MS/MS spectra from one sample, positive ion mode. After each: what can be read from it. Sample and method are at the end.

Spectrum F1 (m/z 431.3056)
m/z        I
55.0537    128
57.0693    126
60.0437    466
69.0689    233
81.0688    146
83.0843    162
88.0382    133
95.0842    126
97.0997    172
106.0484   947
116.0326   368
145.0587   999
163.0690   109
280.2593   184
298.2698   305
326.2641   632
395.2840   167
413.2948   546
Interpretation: Losses from the precursor: H2O to 413.2948, 2 H2O to 395.2840. Small ions: 60.0437 C2H6NO+, 57.0693 C4H9+, 55.0537 C4H7+. Retention 7.4 min.

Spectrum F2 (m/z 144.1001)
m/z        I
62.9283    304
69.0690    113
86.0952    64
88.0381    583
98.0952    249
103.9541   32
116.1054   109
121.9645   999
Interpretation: Losses from the precursor: CO to 116.1054, CH2O2 to 98.0952, C4H8 to 88.0381, C2H5NO2 to 69.0690. Retention 7.5 min.

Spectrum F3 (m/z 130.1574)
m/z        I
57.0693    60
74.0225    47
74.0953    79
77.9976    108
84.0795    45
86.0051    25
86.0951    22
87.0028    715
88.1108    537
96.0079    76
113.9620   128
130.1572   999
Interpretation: Losses from the precursor: C3H6 to 88.1108, C4H8 to 74.0953. Small ions: 57.0693 C4H9+. Retention 7.5 min.

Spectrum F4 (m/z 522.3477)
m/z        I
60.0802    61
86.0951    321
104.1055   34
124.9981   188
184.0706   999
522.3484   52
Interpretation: Tentative composition C26H51NO7P+. What was isolated is the M+2 isotope of that ion. Retention 7.5 min.

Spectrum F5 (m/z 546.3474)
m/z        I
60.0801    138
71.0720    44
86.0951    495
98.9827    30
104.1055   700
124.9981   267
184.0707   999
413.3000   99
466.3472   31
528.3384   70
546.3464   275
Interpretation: Tentative composition C28H51NO7P+. What was isolated is the M+2 isotope of that ion. Retention 7.5 min.

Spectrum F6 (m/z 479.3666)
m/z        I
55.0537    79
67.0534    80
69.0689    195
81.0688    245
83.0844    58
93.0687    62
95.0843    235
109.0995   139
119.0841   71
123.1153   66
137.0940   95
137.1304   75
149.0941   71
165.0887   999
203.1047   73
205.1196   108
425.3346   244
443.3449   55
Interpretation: Losses from the precursor: 3 H2O to 425.3346. Small ions: 55.0537 C4H7+. Retention 7.5 min.

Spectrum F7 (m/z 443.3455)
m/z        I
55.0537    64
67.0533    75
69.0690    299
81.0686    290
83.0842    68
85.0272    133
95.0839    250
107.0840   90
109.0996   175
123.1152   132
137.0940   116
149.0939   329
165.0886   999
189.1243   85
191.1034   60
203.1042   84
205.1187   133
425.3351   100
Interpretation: Losses from the precursor: H2O to 425.3351. Small ions: 55.0537 C4H7+. Retention 7.5 min.

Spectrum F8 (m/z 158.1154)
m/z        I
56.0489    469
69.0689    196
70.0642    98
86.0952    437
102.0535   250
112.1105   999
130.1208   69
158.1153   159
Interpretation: Losses from the precursor: CH2O2 to 112.1105, C4H8 to 102.0535. Small ions: 56.0489 C3H6N+. Retention 7.5 min.

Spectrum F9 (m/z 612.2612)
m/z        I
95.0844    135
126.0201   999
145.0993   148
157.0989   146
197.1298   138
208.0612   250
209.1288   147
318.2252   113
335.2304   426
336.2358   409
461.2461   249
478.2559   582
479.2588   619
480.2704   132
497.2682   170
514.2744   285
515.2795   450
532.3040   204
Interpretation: Losses from the precursor: SO3 to 532.3040. Retention 7.5 min.

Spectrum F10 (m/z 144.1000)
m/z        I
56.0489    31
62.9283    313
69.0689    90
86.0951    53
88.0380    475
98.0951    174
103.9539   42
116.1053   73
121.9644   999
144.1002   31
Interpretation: Losses from the precursor: CH2O2 to 98.0951, C4H8 to 88.0380. Retention 7.5 min.

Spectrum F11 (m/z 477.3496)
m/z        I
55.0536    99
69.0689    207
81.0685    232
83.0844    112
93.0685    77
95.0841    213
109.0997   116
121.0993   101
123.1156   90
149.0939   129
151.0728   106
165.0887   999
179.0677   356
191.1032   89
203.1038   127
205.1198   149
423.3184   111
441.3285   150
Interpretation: Losses from the precursor: 2 H2O to 441.3285, 3 H2O to 423.3184. Small ions: 55.0536 C4H7+. Retention 7.5 min.

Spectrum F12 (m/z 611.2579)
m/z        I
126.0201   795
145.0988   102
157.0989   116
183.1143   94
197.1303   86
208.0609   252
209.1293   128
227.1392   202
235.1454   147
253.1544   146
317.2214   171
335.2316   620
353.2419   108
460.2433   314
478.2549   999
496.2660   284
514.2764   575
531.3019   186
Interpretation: Losses from the precursor: SO3 to 531.3019. Retention 7.5 min.

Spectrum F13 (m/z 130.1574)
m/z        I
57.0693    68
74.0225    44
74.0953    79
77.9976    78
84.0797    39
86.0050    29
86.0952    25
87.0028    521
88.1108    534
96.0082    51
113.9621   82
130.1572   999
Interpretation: Losses from the precursor: C3H6 to 88.1108, C4H8 to 74.0953. Small ions: 57.0693 C4H9+. Retention 7.6 min.

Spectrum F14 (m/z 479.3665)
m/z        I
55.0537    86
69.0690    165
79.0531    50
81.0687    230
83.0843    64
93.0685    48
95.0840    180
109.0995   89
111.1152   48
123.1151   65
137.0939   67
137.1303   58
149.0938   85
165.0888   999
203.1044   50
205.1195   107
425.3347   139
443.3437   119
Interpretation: Losses from the precursor: 2 H2O to 443.3437, 3 H2O to 425.3347. Small ions: 55.0537 C4H7+. Retention 7.6 min.

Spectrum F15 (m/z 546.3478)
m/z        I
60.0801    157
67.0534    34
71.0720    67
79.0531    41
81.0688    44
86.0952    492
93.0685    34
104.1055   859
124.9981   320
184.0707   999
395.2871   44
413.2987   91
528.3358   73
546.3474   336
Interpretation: Tentative composition C28H51NO7P+. What was isolated is the M+2 isotope of that ion. Retention 7.6 min.

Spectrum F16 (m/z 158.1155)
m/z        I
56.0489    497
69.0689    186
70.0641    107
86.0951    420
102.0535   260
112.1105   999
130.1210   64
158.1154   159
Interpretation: Losses from the precursor: CH2O2 to 112.1105, C4H8 to 102.0535. Small ions: 56.0489 C3H6N+. Retention 7.6 min.

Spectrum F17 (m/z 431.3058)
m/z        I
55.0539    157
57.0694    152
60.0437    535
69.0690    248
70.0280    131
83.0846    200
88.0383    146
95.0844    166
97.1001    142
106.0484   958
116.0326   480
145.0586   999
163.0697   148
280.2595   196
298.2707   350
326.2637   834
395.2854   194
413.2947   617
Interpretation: Losses from the precursor: H2O to 413.2947, 2 H2O to 395.2854. Small ions: 70.0280 C3H4NO+, 60.0437 C2H6NO+, 57.0694 C4H9+, 55.0539 C4H7+. Retention 7.6 min.

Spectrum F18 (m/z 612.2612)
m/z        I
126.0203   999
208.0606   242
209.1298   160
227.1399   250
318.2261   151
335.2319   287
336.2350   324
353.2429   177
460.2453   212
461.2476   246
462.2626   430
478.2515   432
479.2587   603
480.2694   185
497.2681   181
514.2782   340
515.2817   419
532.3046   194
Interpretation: Losses from the precursor: SO3 to 532.3046. Retention 7.6 min.

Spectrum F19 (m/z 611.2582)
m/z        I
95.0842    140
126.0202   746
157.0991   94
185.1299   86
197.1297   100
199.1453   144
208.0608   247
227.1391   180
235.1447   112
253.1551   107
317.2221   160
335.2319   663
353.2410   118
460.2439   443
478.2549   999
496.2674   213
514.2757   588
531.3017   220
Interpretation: Losses from the precursor: SO3 to 531.3017. Retention 7.6 min.

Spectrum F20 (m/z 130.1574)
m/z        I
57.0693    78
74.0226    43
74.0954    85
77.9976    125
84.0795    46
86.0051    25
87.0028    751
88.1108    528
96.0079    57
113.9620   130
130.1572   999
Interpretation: Losses from the precursor: C3H6 to 88.1108, C4H8 to 74.0954. Small ions: 57.0693 C4H9+. Retention 7.6 min.

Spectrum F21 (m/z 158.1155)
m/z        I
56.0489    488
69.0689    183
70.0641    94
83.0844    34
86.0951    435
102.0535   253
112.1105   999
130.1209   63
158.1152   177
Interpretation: Losses from the precursor: CH2O2 to 112.1105, C4H8 to 102.0535. Small ions: 56.0489 C3H6N+. Retention 7.6 min.

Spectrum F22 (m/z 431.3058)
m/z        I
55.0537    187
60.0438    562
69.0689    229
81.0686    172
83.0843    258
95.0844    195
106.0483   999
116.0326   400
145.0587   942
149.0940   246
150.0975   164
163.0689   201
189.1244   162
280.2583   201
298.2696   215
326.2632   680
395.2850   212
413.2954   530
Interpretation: Losses from the precursor: H2O to 413.2954, 2 H2O to 395.2850. Small ions: 60.0438 C2H6NO+, 55.0537 C4H7+. Retention 7.6 min.

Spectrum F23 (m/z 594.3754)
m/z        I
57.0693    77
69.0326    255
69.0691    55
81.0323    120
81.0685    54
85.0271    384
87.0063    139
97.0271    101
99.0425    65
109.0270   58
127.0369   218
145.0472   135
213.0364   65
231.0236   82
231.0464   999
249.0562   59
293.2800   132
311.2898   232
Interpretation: Small ions: 69.0691 C5H9+, 57.0693 C4H9+. Retention 7.6 min.

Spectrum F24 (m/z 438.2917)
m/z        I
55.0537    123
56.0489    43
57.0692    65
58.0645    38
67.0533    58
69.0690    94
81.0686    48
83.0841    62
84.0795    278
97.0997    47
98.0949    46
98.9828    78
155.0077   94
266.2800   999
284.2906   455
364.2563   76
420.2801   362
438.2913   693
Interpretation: Losses from the precursor: H2O to 420.2801. Small ions: 57.0692 C4H9+, 55.0537 C4H7+. Retention 7.7 min.

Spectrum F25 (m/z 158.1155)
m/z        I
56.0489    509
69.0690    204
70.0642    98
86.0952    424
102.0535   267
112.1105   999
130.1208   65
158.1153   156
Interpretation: Losses from the precursor: CH2O2 to 112.1105, C4H8 to 102.0535. Small ions: 56.0489 C3H6N+. Retention 7.7 min.

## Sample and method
Organism or sample type: Mus musculus
Mass spectrometer: Q Exactive
Title: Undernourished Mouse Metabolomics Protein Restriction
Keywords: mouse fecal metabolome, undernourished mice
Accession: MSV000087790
